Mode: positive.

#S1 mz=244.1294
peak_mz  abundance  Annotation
70.0659  44  C4H8N+
84.0814  39  C5H10N+
129.1025  40  C6H13N2O+
185.0922  62  C8H13N2O3+ loss of C2H5NO
204.0844  56
209.0922  100  C10H13N2O3+ loss of H2O + NH3
225.1596  26
227.1019  98
242.1581  40
244.1319  47  C10H18N3O4+ precursor
Annotation: Best ion formula, uncertain: C10H18N3O4+. Confidence 0.78. RT 10.3 min.

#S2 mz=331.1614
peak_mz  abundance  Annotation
70.0660  100  C4H8N+
84.0815  44  C5H10N+
97.0290  31  C5H5O2+
118.0867  50  C5H12NO2+
129.1025  88  C6H13N2O+
137.0460  43  C5H5N4O+
147.0764  28  C5H11N2O3+
147.1127  24  C6H15N2O2+
209.0927  29  C10H13N2O3+
258.8633  26
Annotation: Best ion formula, uncertain: C13H23N4O6+. This spectrum alone may not be enough to confirm it. Confidence 0.66. RT 10.4 min.

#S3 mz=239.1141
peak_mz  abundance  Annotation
70.0659  73  C4H8N+
84.0814  25  C5H10N+
84.9604  30
110.0717  29  C5H8N3+
152.0568  58
167.0934  32  C7H11N4O+ loss of C3H4O2
195.0878  100  C8H11N4O2+ loss of C2H4O
216.9510  31
237.1363  37
239.1145  91  C10H15N4O3+ precursor
Annotation: Best ion formula, uncertain: C10H15N4O3+. Confidence 0.57. RT 10.4 min.

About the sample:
Sample origin: Streptomyces nojiriensis
Acquired on: Q Exactive HF
Study design: Culture extracts of Streptomyces nojiriensis JCM 3382 were profiled by LC-MS/MS and GNPS molecular networking to detect secondary metabolites such as nojirimycin, tambromycins, setomimycin and linearmycins. The three runs are replicate extracts of one strain with no comparison groups.
Preparation in this study: Culture extract analysed by LC-MS/MS on a Q Exactive HF; HPLC with UV detection at 310 and 420 nm; molecular networking on GNPS.
Run details: material: culture extract; genome: CP071139; strain: JCM 3382; genotype: wild type
Title: LC-MS/MS analaysis of Streptomyces nojiriensis JCM 3382 for secondary metabolite screening
Keywords: Streptomyces nojiriensis JCM 3382, antibiotics, nojirimycin, biosynthetic gene cluster, secondary metabolism, comparative genomics
